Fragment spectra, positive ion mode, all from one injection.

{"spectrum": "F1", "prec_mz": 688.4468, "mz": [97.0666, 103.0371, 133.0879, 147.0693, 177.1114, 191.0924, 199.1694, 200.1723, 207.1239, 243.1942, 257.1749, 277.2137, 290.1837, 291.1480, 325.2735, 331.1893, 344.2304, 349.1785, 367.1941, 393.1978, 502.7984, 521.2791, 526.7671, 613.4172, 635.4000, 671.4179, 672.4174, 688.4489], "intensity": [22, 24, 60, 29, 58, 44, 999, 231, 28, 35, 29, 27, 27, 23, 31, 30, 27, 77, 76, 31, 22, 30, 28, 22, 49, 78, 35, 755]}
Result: Peaks explained: 671.4179 C32H63O14+, 349.1785 C23H25O3+, 199.1694 C12H23O2+. Ion formula probably C32H66NO14+. Estimated probability 0.81. Observed at 5.6 min.

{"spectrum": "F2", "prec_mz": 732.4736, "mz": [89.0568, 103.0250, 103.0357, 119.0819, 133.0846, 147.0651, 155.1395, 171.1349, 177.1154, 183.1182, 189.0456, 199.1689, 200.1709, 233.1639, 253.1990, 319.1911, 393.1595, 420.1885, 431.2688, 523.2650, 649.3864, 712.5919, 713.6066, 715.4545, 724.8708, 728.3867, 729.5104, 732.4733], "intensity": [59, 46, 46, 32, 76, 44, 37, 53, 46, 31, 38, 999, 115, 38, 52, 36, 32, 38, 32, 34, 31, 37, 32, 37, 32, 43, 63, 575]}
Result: Main product ions: 199.1689 C12H23O2+, 147.0651 C6H11O4+. Ion formula probably C34H70NO15+. Estimated probability 0.57. Observed at 5.7 min.

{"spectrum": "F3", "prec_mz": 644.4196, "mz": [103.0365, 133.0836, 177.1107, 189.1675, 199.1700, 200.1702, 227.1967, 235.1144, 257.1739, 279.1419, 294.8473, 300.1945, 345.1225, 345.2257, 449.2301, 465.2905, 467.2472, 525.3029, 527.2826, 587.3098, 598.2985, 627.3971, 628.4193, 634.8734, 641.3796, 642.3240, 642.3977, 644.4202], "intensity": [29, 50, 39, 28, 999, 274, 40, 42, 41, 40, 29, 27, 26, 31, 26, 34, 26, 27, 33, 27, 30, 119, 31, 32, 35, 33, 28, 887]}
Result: Fragment formulas: 627.3971 C30H59O13+, 199.1700 C12H23O2+. Ion formula probably C30H62NO13+. Estimated probability 0.58. Observed at 5.7 min.

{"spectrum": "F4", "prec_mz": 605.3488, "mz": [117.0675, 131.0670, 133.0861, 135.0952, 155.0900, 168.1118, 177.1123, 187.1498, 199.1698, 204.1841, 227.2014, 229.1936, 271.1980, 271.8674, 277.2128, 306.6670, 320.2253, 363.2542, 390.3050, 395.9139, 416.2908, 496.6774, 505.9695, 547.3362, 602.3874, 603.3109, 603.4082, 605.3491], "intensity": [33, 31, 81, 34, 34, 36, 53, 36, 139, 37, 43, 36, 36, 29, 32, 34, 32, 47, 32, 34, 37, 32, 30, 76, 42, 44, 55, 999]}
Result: Composition C28H54NaO12+; not identified further. This scan alone may not settle the call. Observed at 5.7 min.

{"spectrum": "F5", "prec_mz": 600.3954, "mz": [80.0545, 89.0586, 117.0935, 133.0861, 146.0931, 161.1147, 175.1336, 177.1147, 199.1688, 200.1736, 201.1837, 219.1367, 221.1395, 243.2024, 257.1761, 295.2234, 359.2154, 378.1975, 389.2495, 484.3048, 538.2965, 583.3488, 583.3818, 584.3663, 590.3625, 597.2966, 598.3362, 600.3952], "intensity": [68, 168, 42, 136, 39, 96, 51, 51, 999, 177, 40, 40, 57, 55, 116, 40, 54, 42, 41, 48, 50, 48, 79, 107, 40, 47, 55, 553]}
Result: [M+NH4]+ of C28H54O12, probably CCCCCCCCCC(=O)OCCOCCOCCOCCOCCOCCOCCOCCOCC(=O)O. Class: Carboxylic acids and derivatives. This scan alone may not settle the call. Estimated probability 0.75. Observed at 5.7 min.
Candidates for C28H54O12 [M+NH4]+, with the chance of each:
- CCCCCCCCCC(=O)OCCOCCOCCOCCOCCOCCOCCOCCOCC(=O)O (0.75)
- none of these (0.25)

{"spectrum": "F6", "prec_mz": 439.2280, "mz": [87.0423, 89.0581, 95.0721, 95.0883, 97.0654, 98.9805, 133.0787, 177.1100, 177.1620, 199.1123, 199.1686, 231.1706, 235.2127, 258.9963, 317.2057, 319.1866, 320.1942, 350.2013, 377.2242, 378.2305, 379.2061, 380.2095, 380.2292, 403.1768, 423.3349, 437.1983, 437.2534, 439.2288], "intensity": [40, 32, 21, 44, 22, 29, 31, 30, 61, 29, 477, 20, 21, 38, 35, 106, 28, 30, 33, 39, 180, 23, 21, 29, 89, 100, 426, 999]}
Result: Losses from the precursor: C2H4O2 to 379.2061. Composition C21H36NaO8+; not identified further. This scan alone may not settle the call. Estimated probability 0.90. Observed at 5.7 min.

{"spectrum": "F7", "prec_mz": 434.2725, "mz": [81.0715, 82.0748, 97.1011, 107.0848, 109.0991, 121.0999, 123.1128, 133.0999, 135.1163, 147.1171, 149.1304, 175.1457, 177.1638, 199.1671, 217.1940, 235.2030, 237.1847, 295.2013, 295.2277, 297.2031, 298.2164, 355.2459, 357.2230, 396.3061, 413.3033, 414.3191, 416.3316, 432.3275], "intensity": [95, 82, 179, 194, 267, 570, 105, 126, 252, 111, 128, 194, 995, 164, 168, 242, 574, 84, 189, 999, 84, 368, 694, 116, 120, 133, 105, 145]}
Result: Fragment formulas: 237.1847 C15H25O2+, 177.1638 C13H21+, 121.0999 C9H13+. C21H40NO8+; most likely C21H36O8 as [M+NH4]+. No structure assigned. Class: Carboxylic acids and derivatives. Estimated probability 0.94. Observed at 5.7 min.
Candidates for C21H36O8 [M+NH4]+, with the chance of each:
- [7-acetyloxy-4,4-bis(3-acetyloxypropyl)heptyl] acetate, CC(=O)OCCCC(CCCOC(C)=O)(CCCOC(C)=O)CCCOC(C)=O (0.07)
- [(2S,3S,4R)-2,3,4-triacetyloxytridecyl] acetate, CCCCCCCCCC(OC(C)=O)C(OC(C)=O)C(COC(C)=O)OC(C)=O (0.05)
- none of these (0.88)

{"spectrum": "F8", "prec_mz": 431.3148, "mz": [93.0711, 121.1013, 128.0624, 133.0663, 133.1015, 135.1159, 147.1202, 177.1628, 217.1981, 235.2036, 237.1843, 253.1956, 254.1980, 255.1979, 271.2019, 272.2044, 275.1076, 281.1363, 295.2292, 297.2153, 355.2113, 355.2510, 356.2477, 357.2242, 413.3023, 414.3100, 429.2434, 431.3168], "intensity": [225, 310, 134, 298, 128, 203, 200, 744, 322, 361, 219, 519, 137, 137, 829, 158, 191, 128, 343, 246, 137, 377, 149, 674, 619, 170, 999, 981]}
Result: Losses from the precursor: H2O to 413.3023. Main product ions: 413.3023 C27H41O3+, 253.1956 C19H25+, 237.1843 C15H25O2+, 235.2036 C16H27O+, 177.1628 C13H21+, 121.1013 C9H13+. C27H43O4+; most likely C27H42O4 as [M+H]+. No structure assigned. Observed at 5.7 min.

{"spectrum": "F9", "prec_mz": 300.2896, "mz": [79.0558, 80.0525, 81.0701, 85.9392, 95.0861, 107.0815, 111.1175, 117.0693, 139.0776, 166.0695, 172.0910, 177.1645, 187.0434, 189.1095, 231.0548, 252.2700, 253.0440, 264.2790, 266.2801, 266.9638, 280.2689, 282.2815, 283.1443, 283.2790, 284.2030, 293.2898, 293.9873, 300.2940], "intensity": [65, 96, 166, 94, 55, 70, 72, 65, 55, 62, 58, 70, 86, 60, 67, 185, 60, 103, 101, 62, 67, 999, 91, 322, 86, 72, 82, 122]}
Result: Fragments: 111.1175 C8H15+, 81.0701 C6H9+. Composition C18H38NO2+; not identified further. Observed at 5.7 min.

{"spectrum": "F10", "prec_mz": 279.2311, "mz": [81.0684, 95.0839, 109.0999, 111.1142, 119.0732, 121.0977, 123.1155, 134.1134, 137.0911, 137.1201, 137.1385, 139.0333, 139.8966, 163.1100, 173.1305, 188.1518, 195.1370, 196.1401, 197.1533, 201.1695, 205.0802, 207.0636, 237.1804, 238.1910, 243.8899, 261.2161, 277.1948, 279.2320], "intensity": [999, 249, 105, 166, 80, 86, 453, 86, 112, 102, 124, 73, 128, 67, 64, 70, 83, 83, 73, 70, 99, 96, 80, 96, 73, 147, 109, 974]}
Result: Fragment formulas: 197.1533 C12H21O2+, 195.1370 C12H19O2+, 123.1155 C9H15+. C18H31O2+; most likely C18H30O2 as [M+H]+. No structure assigned. Some main peaks are unassigned, so the spectrum may be mixed. Observed at 5.7 min.

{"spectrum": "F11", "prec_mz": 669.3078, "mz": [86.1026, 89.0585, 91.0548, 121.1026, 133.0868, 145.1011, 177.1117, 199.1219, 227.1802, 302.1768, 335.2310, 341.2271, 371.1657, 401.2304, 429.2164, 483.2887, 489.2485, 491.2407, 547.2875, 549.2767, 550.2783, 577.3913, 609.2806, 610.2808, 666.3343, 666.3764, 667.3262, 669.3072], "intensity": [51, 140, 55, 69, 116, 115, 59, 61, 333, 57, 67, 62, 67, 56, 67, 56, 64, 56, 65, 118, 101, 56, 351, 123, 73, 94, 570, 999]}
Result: Ion formula probably C31H50NaO14+. This scan alone may not settle the call. Observed at 5.7 min.

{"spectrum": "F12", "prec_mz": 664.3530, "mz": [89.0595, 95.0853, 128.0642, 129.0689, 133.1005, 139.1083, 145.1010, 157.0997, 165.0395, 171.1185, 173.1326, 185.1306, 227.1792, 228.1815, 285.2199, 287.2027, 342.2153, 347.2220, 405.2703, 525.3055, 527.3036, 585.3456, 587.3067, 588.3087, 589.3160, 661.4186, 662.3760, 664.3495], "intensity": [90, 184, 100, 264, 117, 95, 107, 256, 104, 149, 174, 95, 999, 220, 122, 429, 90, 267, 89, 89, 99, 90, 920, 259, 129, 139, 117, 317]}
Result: Ion formula probably C31H54NO14+. This ion alone may not settle the call. Estimated probability 0.82. Observed at 5.7 min.

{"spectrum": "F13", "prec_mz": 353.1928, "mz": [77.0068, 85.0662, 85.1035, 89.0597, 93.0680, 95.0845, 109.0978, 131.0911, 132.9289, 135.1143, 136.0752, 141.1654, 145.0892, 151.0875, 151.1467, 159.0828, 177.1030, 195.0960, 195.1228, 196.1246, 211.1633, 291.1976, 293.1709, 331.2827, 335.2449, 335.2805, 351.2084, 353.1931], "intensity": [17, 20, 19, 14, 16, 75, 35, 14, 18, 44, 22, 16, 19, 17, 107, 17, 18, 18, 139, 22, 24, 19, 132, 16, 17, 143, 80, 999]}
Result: Losses from the precursor: C2H4O2 to 293.1709. Ion formula probably C17H30NaO6+. This scan alone may not settle the call. Observed at 5.8 min.

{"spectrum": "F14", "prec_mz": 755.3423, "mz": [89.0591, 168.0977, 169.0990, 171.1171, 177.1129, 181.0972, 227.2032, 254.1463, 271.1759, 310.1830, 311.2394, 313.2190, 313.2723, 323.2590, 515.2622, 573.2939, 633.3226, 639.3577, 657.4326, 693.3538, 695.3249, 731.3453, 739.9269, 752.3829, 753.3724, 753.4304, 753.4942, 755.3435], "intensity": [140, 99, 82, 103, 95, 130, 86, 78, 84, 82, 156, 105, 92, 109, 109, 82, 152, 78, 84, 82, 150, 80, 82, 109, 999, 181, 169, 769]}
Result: Low-mass fragments fit 171.1171 C13H15+, 89.0591 C4H9O2+. No formula scored well. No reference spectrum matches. Observed at 5.8 min.

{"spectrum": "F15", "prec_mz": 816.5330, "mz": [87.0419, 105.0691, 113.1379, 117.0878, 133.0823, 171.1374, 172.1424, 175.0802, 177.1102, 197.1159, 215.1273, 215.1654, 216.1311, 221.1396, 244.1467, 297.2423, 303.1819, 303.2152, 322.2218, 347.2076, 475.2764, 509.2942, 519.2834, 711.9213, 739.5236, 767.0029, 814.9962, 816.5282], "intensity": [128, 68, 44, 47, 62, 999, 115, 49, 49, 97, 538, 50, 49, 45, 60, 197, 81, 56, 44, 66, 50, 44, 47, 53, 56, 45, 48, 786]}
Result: C39H78NO16+; most likely C39H74O16 as [M+NH4]+. No structure assigned. This scan alone may not settle the call. Estimated probability 0.85. Observed at 5.8 min.

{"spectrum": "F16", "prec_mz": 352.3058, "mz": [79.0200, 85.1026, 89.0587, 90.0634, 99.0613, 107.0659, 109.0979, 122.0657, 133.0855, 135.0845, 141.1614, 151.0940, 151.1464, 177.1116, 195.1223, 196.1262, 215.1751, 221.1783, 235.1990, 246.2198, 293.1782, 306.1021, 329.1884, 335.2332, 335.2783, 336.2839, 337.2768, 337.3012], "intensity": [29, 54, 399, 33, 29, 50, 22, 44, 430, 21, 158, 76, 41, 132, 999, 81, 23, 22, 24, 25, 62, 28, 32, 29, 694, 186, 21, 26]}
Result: Losses from the precursor: NH3 to 335.2783. Ion formula probably C18H42NO5+. This scan alone may not settle the call. Estimated probability 0.73. Observed at 5.9 min.
Candidates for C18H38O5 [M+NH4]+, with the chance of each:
- 2-[2-[2-(2-decoxyethoxy)ethoxy]ethoxy]ethanol, CCCCCCCCCCOCCOCCOCCOCCO (0.27)
- none of these (0.73)

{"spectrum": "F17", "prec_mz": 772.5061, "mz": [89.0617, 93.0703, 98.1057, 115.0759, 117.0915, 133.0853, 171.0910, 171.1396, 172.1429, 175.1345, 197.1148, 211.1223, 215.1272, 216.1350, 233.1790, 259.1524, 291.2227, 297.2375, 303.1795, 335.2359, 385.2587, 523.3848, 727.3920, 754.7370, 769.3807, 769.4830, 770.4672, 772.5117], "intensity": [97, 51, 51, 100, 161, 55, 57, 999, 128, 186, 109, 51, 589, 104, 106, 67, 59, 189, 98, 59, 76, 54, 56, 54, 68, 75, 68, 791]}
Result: Low-mass fragments fit 171.0910 C11H11N2+, 117.0915 C6H13O2+, 115.0759 C6H11O2+, 93.0703 C7H9+. No formula scored well. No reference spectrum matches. Observed at 5.9 min.

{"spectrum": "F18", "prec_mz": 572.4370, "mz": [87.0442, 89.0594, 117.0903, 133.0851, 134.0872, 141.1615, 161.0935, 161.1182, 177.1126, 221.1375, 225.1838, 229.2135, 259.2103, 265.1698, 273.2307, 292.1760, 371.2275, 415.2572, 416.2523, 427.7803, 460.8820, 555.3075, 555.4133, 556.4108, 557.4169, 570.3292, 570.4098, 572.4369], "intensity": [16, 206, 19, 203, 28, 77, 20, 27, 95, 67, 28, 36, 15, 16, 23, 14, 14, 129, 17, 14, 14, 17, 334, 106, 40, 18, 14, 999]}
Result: Ion formula probably C28H62NO10+. This scan alone may not settle the call. Observed at 5.9 min.

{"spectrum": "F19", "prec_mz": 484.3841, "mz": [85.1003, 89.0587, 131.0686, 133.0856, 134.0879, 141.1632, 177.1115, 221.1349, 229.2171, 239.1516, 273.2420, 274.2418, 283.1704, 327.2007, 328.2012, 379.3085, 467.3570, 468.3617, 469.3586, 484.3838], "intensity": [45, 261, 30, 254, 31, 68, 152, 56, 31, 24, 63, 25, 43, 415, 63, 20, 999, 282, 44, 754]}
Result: Losses from the precursor: NH3 to 467.3570. Peaks explained: 467.3570 C24H51O8+, 327.2007 C14H31O8+, 141.1632 C10H21+, 133.0856 C6H13O3+, 89.0587 C4H9O2+, 85.1003 C6H13+. Tentatively CCCCCCCCCCOCCOCCOCCOCCOCCOCCOCCO or a related isomer (C24H50O8, [M+NH4]+). Class: Organooxygen compounds. Estimated probability 0.59. Observed at 5.9 min.
Candidates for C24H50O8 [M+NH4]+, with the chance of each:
- CCCCCCCCCCOCCOCCOCCOCCOCCOCCOCCO (0.59)
- CC(C)CCCCCCCOCCOCCOCCOCCOCCOCCOCCO (0.06)
- none of these (0.35)

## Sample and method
Source: Homo sapiens
MS platform: maXis
Study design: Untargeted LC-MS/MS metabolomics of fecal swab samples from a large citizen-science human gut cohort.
Material: feces
Extract: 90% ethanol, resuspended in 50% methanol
Clinical group: unhealthy (not otherwise specified)
Title: AmericanGut3K dataset
Tags: Fecal
Repository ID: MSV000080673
